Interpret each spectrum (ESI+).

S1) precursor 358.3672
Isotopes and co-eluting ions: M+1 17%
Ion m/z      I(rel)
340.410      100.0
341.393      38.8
Ion formula probably C22H48NO2+. Some main peaks are unassigned, so the spectrum may be mixed. Observed at 46.8 min. Collision energy 35.

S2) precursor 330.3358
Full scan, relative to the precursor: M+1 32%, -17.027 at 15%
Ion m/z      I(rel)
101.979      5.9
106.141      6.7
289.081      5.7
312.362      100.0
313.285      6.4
Ion formula probably C20H44NO2+. A better scan would help confirm this. Some main peaks are unassigned, so the spectrum may be mixed. Observed at 47.2 min. Collision energy 35.

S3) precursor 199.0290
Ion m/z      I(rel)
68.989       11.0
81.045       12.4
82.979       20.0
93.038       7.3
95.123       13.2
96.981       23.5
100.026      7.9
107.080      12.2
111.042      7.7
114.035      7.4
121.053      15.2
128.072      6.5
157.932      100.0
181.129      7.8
By mass alone: 81.045 C4H5N2+. No confident formula. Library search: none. Observed at 47.4 min. Collision energy 35.

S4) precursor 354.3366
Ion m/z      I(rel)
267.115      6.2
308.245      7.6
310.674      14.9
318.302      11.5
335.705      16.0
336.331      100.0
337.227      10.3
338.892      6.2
Ion formula probably C22H44NO2+. Observed at 47.4 min. Collision energy 35.

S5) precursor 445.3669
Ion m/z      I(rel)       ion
228.800      5.5
251.290      7.2
311.230      8.4
315.256      7.8
371.108      6.4
371.937      6.8
391.340      15.0
399.046      21.0
401.243      6.0
402.118      6.4
403.835      15.1
409.432      42.6
425.465      8.7
427.356      100.0        C29H47O2+
Ion formula probably C29H49O3+. Estimated probability 0.79. Observed at 47.5 min. Collision energy 35.

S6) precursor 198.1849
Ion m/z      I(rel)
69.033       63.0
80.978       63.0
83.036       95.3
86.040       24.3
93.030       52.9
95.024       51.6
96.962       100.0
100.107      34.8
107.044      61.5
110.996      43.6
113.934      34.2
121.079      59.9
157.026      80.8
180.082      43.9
Ion formula probably C12H24NO+. Some main peaks are unassigned, so the spectrum may be mixed. Observed at 47.6 min. Collision energy 35.

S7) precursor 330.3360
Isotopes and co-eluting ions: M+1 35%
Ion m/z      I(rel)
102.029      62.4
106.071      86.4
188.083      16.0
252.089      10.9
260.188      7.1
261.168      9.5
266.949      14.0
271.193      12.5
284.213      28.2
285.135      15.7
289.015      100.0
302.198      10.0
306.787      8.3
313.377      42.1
Ion formula probably C20H44NO2+. Some main peaks are unassigned, so the spectrum may be mixed. Observed at 47.7 min. Collision energy 35.

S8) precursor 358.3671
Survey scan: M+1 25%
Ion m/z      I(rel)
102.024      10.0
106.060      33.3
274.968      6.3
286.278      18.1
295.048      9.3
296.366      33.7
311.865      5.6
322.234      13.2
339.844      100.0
Ion formula probably C22H48NO2+. A better scan would help confirm this. Some main peaks are unassigned, so the spectrum may be mixed. Observed at 47.8 min. Collision energy 35.

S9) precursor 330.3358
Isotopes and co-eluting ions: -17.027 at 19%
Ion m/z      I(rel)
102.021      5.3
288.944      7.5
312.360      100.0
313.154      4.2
Ion formula probably C20H44NO2+. Some main peaks are unassigned, so the spectrum may be mixed. Observed at 48.1 min. Collision energy 35.

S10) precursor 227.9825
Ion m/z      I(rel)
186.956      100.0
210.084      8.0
Candidate ion formulas, none certain: C6H8Cl2NO4+ 0.16. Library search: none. Observed at 48.4 min. Collision energy 35.

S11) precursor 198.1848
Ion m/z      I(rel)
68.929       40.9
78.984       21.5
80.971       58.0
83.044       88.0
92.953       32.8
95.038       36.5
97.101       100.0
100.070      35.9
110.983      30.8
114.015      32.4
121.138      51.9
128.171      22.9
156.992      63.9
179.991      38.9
Ion formula probably C12H24NO+. Some main peaks are unassigned, so the spectrum may be mixed. Observed at 48.4 min. Collision energy 35.

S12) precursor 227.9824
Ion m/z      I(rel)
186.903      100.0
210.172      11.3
Likely inorganic or metal-containing ion. A better scan would help confirm this. Estimated probability 0.78. Observed at 48.8 min. Collision energy 35.

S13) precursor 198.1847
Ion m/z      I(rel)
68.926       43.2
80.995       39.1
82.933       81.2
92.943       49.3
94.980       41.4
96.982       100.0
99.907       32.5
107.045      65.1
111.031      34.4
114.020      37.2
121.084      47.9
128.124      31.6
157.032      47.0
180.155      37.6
No confident formula. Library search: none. The spectrum may be mixed. Observed at 48.9 min. Collision energy 35.

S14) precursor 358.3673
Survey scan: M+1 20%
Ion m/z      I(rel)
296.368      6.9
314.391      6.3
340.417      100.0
Ion formula probably C22H48NO2+. Some main peaks are unassigned, so the spectrum may be mixed. Observed at 49.0 min. Collision energy 35.

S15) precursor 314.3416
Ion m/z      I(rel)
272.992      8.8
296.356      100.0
The ion is C20H44NO+. A better scan would help confirm this. Some main peaks are unassigned, so the spectrum may be mixed. Observed at 49.1 min. Collision energy 35.

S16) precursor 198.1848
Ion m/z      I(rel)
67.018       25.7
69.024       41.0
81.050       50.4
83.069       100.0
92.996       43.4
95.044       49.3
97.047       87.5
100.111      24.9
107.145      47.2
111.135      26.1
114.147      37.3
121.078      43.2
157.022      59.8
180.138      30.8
No confident formula. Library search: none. Observed at 49.7 min. Collision energy 35.

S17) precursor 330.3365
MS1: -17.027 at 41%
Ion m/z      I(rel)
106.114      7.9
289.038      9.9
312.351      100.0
Ion formula probably C20H44NO2+. Some main peaks are unassigned, so the spectrum may be mixed. Observed at 49.8 min. Collision energy 35.

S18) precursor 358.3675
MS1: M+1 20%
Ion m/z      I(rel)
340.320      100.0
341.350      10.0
Ion formula probably C22H48NO2+. Some main peaks are unassigned, so the spectrum may be mixed. Observed at 49.9 min. Collision energy 35.

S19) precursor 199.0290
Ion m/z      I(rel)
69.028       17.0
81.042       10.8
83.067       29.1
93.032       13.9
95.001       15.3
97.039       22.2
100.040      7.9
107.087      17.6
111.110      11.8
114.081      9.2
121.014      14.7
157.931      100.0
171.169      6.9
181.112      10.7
By mass alone: 97.039 C4H5N2O+. No confident formula. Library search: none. Observed at 50.0 min. Collision energy 35.

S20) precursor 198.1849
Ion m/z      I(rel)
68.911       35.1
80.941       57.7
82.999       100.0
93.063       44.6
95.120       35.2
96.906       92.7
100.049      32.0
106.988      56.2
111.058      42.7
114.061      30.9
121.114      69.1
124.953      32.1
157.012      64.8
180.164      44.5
No confident formula. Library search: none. Observed at 50.6 min. Collision energy 35.

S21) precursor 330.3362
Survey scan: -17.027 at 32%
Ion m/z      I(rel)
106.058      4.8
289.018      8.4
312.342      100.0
Ion formula probably C20H44NO2+. Some main peaks are unassigned, so the spectrum may be mixed. Observed at 50.7 min. Collision energy 35.

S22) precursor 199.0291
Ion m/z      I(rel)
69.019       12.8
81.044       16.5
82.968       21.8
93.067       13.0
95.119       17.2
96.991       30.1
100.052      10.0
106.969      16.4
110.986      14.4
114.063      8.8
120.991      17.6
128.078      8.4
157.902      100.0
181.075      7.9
By mass alone: 81.044 C4H5N2+. No confident formula. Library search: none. Observed at 50.9 min. Collision energy 35.

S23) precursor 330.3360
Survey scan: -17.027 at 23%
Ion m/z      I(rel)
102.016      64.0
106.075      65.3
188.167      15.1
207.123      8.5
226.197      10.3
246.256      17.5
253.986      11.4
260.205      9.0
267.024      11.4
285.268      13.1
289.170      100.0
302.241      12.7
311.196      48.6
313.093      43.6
Ion formula probably C20H44NO2+. Some main peaks are unassigned, so the spectrum may be mixed. Observed at 51.1 min. Collision energy 35.

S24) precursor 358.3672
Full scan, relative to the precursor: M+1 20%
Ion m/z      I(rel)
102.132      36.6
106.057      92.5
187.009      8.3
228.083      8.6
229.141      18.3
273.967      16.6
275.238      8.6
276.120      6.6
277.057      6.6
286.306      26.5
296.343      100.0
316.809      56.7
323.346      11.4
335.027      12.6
Ion formula probably C22H48NO2+. Some main peaks are unassigned, so the spectrum may be mixed. Observed at 51.2 min. Collision energy 35.

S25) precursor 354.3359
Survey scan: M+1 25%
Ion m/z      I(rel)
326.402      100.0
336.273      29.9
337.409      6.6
Ion formula probably C22H44NO2+. Some main peaks are unassigned, so the spectrum may be mixed. Observed at 51.4 min. Collision energy 35.

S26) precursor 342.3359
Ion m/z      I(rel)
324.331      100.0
Ion formula probably C21H44NO2+. Some main peaks are unassigned, so the spectrum may be mixed. Observed at 51.4 min. Collision energy 35.

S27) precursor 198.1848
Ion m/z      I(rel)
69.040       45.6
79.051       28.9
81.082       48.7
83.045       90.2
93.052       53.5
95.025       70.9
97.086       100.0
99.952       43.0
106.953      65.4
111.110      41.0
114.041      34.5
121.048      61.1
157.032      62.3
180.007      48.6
Ion formula probably C12H24NO+. Some main peaks are unassigned, so the spectrum may be mixed. Observed at 51.5 min. Collision energy 35.

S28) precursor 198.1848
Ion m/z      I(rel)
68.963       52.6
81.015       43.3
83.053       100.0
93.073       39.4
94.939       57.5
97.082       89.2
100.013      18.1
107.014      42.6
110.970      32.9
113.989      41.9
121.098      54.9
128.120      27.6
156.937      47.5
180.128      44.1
Ion formula probably C12H24NO+. Some main peaks are unassigned, so the spectrum may be mixed. The spectrum may be mixed. Observed at 51.9 min. Collision energy 35.

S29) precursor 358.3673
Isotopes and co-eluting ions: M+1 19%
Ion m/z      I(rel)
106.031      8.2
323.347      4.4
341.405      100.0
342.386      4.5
Ion formula probably C22H48NO2+. Some main peaks are unassigned, so the spectrum may be mixed. Observed at 52.3 min. Collision energy 35.

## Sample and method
Mass spectrometer: LTQ-FT (Thermo Fisher Scientific)
Sample metadata: blank or medium control
Dataset: LC-MS analysis of parsley
Accession: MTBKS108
